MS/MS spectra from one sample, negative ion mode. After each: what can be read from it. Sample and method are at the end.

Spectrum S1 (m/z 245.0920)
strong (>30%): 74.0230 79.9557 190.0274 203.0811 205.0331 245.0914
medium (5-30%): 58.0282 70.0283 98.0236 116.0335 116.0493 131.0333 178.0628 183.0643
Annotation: [M-H]- of C13H14N2O3, probably N-Acetyltryptophan, CC(=O)NC(Cc1c[nH]c2ccccc12)C(=O)O. The spectrum may be mixed. Retention 2.9 min. Collision energy 30.

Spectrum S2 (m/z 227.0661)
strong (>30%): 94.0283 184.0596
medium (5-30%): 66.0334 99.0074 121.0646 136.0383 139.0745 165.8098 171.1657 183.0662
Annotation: [M-H]- of C9H12N2O5, probably deoxyuridine, O=c1ccn(C2CC(O)C(CO)O2)c(=O)[nH]1. Class: Pyrimidine nucleosides. Retention 3.3 min. Collision energy 30.
Chance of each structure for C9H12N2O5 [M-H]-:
  deoxyuridine, O=c1ccn(C2CC(O)C(CO)O2)c(=O)[nH]1, p=90%
  other, p=10%
Annotated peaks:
  66.0334: C4H4N-
  94.0283: C5H4NO-
  99.0074: C4H3O3-
  121.0646: C8H9O-
  136.0383: C7H6NO2- (loss of C2H5NO3)
  139.0745: C8H11O2- (loss of CN2O3)
  184.0596: C8H10NO4- (loss of HNCO)

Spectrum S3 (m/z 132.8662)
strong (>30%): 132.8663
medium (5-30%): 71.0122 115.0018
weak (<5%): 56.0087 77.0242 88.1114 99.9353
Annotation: No annotation. The spectrum may be mixed. Retention 2.9 min. Collision energy 30.

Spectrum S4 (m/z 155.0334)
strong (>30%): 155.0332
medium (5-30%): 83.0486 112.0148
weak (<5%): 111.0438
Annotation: Ion formula probably C7H7O4-. Retention 2.4 min. Collision energy 30.
Annotated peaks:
  83.0486: C5H7O- (loss of C2O3)
  111.0438: C6H7O2- (loss of CO2)
  155.0332: C7H7O4- precursor

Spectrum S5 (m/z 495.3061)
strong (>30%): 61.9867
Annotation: Ranked ion formulas (unconfirmed): C26H43N2O7-, score 0.17. Retention 2.2 min. Collision energy 30.

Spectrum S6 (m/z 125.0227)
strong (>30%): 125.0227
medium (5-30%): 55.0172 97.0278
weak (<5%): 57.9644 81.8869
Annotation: Ion formula probably C6H5O3-. This ion alone may not settle the call. Retention 2.1 min. Collision energy 30.
Annotated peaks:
  55.0172: C3H3O- (loss of C3H2O2)
  97.0278: C5H5O2- (loss of CO)
  125.0227: C6H5O3- precursor

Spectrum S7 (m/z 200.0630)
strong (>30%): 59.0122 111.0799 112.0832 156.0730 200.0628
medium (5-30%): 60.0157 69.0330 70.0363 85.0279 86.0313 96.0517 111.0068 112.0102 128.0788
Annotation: Precursor loses CO2 to 156.0730. Low-mass fragments fit 59.0122 C2H3O2-. Retention 2.5 min. Collision energy 30.

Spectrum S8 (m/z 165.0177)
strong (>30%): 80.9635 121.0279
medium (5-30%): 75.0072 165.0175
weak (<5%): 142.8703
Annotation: C8H5O4-; most likely C8H6O4 as [M-H]-. No structure assigned. The spectrum may be mixed. Retention 3.0 min. Collision energy 30.

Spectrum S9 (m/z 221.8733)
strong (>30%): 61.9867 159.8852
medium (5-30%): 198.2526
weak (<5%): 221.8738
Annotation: Reads as inorganic or metal-containing ion. Retention 2.2 min. Collision energy 30.

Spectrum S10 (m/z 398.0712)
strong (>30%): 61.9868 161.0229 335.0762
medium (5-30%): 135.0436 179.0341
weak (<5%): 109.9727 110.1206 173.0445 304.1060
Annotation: Ranked ion formulas (unconfirmed): C16H16NO11-, score 0.81. If C16H16NO11-: main product ions: 179.0341 C9H7O4-, 173.0445 C7H9O5-, 161.0229 C9H5O3-, 135.0436 C8H7O2-. Retention 2.3 min. Collision energy 30.

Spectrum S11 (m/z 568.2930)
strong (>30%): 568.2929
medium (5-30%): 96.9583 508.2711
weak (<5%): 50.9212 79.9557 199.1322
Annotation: Ion formula probably C29H46NO8S-. Retention 3.0 min. Collision energy 30.
Annotated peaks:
  96.9583: HO4S-
  199.1322: C11H19O3-
  508.2711: C27H42NO6S- (loss of C2H4O2)
  568.2929: C29H46NO8S- precursor

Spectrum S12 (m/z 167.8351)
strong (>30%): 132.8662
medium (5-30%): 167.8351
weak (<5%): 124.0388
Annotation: Reads as inorganic or metal-containing ion. Retention 3.0 min. Collision energy 30.

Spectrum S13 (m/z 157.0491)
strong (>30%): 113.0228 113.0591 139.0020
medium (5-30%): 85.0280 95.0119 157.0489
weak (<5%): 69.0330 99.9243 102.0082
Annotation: C7H9O4-; most likely C7H10O4 as [M-H]-. No structure assigned. The spectrum may be mixed. Retention 3.1 min. Collision energy 30.
Annotated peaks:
  85.0280: C4H5O2- (loss of C3H4O2)
  95.0119: C5H3O2- (loss of C2H6O2)
  113.0228: C5H5O3- (loss of C2H4O)
  113.0591: C6H9O2- (loss of CO2)
  157.0489: C7H9O4- precursor

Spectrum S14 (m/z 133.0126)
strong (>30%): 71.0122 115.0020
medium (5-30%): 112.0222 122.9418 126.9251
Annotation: Ion formula probably C4H5O5-. The spectrum may be mixed. Retention 3.0 min. Collision energy 30.
Annotated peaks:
  71.0122: C3H3O2- (loss of CH2O3)
  115.0020: C4H3O4- (loss of H2O)

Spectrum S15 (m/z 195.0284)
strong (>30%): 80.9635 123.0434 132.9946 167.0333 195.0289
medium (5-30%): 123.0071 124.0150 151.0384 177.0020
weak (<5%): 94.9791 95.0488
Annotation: C9H7O5-; most likely C9H8O5 as [M-H]-. No structure assigned. The spectrum may be mixed. Retention 2.9 min. Collision energy 30.

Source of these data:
Sample origin: Homo sapiens
MS platform: Thermo Q Exactive Plus Orbitrap
Method: HILIC, negative mode
Time: time point 8
Material: jejunum lumen supernatant
Run details: factor: Time point 8
Study: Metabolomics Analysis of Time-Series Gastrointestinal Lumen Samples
